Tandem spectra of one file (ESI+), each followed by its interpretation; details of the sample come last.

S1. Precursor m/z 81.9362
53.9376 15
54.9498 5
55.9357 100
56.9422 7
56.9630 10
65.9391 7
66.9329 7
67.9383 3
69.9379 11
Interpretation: Reads as inorganic or metal-containing ion. RT = 0.2 min

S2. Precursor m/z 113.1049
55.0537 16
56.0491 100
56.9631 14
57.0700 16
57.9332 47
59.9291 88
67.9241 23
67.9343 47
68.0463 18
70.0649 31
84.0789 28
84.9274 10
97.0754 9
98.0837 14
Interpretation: Precursor loses C2H7N to 68.0463. Low-mass fragments fit 55.0537 C4H7+. RT = 0.3 min

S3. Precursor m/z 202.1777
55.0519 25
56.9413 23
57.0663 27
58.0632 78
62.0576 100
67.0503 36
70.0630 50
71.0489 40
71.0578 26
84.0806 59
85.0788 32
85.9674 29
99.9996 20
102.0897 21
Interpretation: Unassigned. RT = 0.3 min

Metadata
Species named by the depositors: Marine sponges, algae and tunicates
Study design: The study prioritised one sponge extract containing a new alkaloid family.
Run details: material: marine sponge n-BuOH extract; extract: n-BuOH partition of EtOH extract; method: UPLC-QTOF MS/MS, Agilent 6545
Title: Marine Specimens Lab
